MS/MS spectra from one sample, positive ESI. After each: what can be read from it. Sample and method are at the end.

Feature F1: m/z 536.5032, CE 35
* 71.0853,7 <C5H11+>
* 73.0281,4 <C3H5O2+>
* 85.1009,5 <C6H13+>
* 87.0437,5 <C4H7O2+>
* 89.0594,42
* 90.0628,5
* 97.1009,4 <C7H13+>
* 108.9068,4
* 128.1431,12 <C8H18N+>
* 133.0854,24
* 142.1588,4 <C9H20N+>
* 169.8693,4
* 177.1111,9
* 204.9600,6
* 240.2677,9 <C16H34N+>
* 254.2473,9 <C16H32NO+>
* 365.3502,5
* 518.4911,8 <C34H64NO2+>
* 536.5037,100 <precursor>
Interpretation: Best ion formula, uncertain: C34H66NO3+. This spectrum alone may not be enough to confirm it. (p = 0.76) The spectrum may be mixed. tR 332 s.

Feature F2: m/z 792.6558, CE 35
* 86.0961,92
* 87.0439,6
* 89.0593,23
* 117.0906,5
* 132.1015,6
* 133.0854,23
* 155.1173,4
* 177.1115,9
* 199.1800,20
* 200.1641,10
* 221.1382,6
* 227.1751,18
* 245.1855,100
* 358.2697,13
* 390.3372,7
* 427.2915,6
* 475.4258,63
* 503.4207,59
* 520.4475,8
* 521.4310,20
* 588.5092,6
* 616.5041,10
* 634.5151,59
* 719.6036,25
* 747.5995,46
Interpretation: Small ions: 132.1015 C6H14NO2+, 89.0593 C4H9O2+, 87.0439 C4H7O2+, 86.0961 C5H12N+. The spectrum may be mixed. tR 334 s.

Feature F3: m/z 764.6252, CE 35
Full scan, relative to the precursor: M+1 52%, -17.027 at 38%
* 86.0961,84 <C5H12N+>
* 132.1015,7 <C6H14NO2+>
* 154.1587,5 <C10H20N+>
* 199.1800,19 <C11H23N2O+>
* 200.1641,6 <C11H22NO2+>
* 227.1749,12 <C12H23N2O2+>
* 245.1855,100 <C12H25N2O3+>
* 358.2698,11 <C18H36N3O4+>
* 390.3373,6
* 457.4139,4 <C30H53N2O+>
* 475.4258,52 <C30H55N2O2+>
* 503.4210,61 <C31H55N2O3+>
* 521.4307,21 <C31H57N2O4+>
* 575.5035,22 <C37H67O4+>
* 588.5087,9 <C36H66N3O3+>
* 606.5212,5 <C41H68NO2+>
* 616.5057,12
* 634.5148,51 <C37H68N3O5+>
* 719.6044,21 <C42H79N4O5+>
* 747.5997,24 <C43H79N4O6+>
Interpretation: Best ion formula, uncertain: C43H82N5O6+. (p = 0.52). tR 332 s.

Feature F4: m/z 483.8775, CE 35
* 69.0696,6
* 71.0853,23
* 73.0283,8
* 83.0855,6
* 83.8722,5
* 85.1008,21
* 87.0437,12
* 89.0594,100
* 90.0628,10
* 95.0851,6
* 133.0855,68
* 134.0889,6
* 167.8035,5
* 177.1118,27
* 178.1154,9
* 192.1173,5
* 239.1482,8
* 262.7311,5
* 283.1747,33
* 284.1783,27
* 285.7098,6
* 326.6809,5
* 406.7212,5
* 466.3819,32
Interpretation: Small ions: 95.0851 C7H11+, 89.0594 C4H9O2+, 87.0437 C4H7O2+, 85.1008 C6H13+, 83.0855 C6H11+, 73.0283 C3H5O2+, 71.0853 C5H11+, 69.0696 C5H9+. The spectrum may be mixed. tR 333 s.

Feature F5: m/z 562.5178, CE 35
* 81.0697,4 <C6H9+>
* 87.0439,5 <C4H7O2+>
* 89.0594,16
* 95.0852,9 <C7H11+>
* 109.1008,5 <C8H13+>
* 110.1056,3
* 128.1432,5 <C8H18N+>
* 133.0856,9
* 140.1062,3 <C8H14NO+>
* 142.1587,21 <C9H20N+>
* 155.0994,3
* 158.1172,7 <C8H16NO2+>
* 177.1120,6
* 191.1796,4 <C14H23+>
* 266.2836,13 <C18H36N+>
* 317.8437,3
* 406.3679,5 <C26H48NO2+>
* 435.7597,3
* 459.0952,3
* 526.4611,10
* 544.4705,18
* 544.5099,13
* 562.5200,100 <precursor>
Interpretation: A weak lead: Cer 36:3;O2, C36H67NO3, [M+H]+. (p = 0.61) The spectrum may be mixed. tR 332 s.

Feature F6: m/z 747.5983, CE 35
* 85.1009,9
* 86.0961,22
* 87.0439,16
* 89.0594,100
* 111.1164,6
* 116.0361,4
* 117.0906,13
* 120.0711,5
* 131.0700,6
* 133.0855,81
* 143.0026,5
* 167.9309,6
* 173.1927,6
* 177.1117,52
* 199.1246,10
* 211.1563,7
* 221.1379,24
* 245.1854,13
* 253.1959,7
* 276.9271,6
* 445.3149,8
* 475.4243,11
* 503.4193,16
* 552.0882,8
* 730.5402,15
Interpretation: Small ions: 131.0700 C6H11O3+, 117.0906 C6H13O2+, 111.1164 C8H15+, 89.0594 C4H9O2+, 87.0439 C4H7O2+, 86.0961 C5H12N+, 85.1009 C6H13+. The spectrum may be mixed. tR 334 s.

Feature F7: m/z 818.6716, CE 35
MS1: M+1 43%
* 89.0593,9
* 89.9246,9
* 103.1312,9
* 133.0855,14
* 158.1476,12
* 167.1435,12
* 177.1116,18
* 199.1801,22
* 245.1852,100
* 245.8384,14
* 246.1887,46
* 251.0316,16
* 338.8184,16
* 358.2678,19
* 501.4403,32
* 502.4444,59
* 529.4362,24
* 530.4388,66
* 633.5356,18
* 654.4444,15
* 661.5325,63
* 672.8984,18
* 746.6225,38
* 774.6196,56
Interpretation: Small ions: 89.0593 C4H9O2+. tR 333 s.

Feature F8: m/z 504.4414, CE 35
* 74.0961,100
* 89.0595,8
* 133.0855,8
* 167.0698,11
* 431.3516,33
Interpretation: Small ions: 89.0595 C4H9O2+, 74.0961 C4H12N+. tR 333 s.

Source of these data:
Source: Homo sapiens
Acquired on: Obitrap ID-X Tribrid
Study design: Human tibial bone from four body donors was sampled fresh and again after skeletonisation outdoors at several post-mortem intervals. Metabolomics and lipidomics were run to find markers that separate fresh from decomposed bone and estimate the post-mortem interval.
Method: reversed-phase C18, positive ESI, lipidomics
Material: tibial bone
Time: 219 days post-mortem
Decomposition stage: Skeletonised
Clinical group: deceased body donor
Data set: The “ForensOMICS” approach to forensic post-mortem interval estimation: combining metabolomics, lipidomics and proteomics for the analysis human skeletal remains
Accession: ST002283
